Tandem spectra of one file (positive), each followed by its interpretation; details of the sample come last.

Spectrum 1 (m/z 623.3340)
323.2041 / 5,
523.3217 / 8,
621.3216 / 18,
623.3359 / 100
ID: C27H48N6NaO9+; most likely C27H48N6O9 as [M+Na]+. No structure assigned. Elutes at 346 s.

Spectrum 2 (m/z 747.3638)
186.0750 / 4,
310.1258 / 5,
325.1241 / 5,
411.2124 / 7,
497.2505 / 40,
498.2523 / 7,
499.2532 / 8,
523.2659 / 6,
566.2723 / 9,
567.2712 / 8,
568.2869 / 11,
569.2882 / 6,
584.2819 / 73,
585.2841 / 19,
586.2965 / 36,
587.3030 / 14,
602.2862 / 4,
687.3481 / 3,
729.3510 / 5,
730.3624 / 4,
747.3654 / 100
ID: Candidate ion formulas, none certain: C45H51N2O8+ (score 0.13, explains 100%). Elutes at 426 s.

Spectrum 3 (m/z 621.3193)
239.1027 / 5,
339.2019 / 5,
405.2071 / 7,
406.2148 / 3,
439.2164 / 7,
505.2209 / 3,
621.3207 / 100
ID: C27H46N6NaO9+; most likely C27H46N6O9 as [M+Na]+. No structure assigned. Likely class: Macrolactams. A better scan would help confirm this. Elutes at 341 s.
Candidates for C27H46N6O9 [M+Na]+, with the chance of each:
  O=C1C=CC(=O)N(O)CCCCCNC(=O)CCC(=O)N(O)CCCCCNC(=O)CCC(=O)N(O)CCCCCN1 (in silico), p=13%
  none of these, p=87%

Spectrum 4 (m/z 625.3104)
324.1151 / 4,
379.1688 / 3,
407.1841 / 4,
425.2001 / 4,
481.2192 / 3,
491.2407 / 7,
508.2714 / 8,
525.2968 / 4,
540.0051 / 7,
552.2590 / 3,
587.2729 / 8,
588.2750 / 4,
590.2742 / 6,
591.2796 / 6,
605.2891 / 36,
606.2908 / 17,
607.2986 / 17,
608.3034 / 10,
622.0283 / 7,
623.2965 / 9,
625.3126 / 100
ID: Precursor loses H2O + NH3 to 590.2742. Candidate ion formulas, none certain: C35H43F2N2O6+ (score 0.65, explains 90%); C34H45N2O9+ (score 0.32, explains 81%). If right, neutral C35H42F2N2O6, [M+H]+. Assuming C35H43F2N2O6+: peaks explained: 607.2986 C35H41F2N2O5+, 590.2742 C35H38F2NO5+, 552.2590 C32H36F2NO5+. Elutes at 234 s.

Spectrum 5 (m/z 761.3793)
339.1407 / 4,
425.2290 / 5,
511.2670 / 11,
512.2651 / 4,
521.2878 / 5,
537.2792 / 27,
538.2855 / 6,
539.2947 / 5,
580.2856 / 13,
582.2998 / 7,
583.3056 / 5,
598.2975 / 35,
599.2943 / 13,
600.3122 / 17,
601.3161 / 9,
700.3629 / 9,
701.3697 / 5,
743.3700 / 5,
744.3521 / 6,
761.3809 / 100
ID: Precursor loses NH3 to 744.3521, H2O to 743.3700, C2H4O2 to 701.3697. Elutes at 443 s.

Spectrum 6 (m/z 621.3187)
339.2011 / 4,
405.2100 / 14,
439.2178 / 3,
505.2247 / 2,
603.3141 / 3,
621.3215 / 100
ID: C27H46N6NaO9+; most likely C27H46N6O9 as [M+Na]+. No structure assigned. A better scan would help confirm this. Elutes at 336 s.
Peak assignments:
  621.3215: C27H46N6NaO9+ precursor
  603.3141: C27H44N6NaO8+ (loss of H2O)
  505.2247: C22H34N4NaO8+ (loss of C5H12N2O)
Candidates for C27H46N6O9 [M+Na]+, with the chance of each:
  O=C1C=CC(=O)N(O)CCCCCNC(=O)CCC(=O)N(O)CCCCCNC(=O)CCC(=O)N(O)CCCCCN1 (in silico), p=11%
  none of these, p=89%

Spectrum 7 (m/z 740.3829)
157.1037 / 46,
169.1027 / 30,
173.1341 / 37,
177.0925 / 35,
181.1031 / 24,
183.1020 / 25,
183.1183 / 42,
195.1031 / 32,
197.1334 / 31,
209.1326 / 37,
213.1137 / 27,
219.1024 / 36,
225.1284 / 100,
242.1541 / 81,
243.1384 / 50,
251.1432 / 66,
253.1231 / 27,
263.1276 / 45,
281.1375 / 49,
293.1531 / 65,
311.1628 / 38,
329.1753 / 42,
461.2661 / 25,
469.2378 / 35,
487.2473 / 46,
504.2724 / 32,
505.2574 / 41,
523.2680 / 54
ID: Candidate ion formulas, none certain: C34H62NO14S+ (score 0.11, explains 100%). Elutes at 447 s.

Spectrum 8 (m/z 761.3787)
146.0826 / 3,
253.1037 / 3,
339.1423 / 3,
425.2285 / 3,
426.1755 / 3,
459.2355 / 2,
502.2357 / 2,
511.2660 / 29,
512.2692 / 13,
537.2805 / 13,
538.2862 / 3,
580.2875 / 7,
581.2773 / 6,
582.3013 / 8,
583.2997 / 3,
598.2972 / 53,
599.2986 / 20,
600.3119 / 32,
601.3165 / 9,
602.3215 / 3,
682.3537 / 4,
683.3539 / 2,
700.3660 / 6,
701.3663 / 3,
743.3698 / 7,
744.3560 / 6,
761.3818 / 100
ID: [M+Na]+ of C37H58N2O13; best candidate, uncertain: CCC1C(=O)OC(C)CC=CC=CC=CC=CC(OC2OC(C)C(O)C(N)C2O)CC2OC(O)(CC(O)CCCC(=O)CC1O)CC(O)C2C(N)=O. This ion alone may not settle the call. Elutes at 447 s.
Peak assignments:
  761.3818: C37H58N2NaO13+ precursor
  744.3560: C37H55NNaO13+ (loss of NH3)
  743.3698: C37H56N2NaO12+ (loss of H2O)
  700.3660: C36H55NNaO11+ (loss of CH3NO2)
  682.3537: C36H53NNaO10+ (loss of CH5NO3)
  598.2972: C31H45NNaO9+ (loss of C6H13NO4)
  580.2875: C31H43NNaO8+ (loss of C6H15NO5)
  146.0826: C6H12NO3+

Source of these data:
Organism or sample type: Streptomyces
Mass spectrometer: Bruker maXis ESI Quadrupole TOF
Material: agar culture extract
Medium: YPM agar
Extract: methanol, solid phase extraction
Tags: Streptomyces, Insect-associated
Accession: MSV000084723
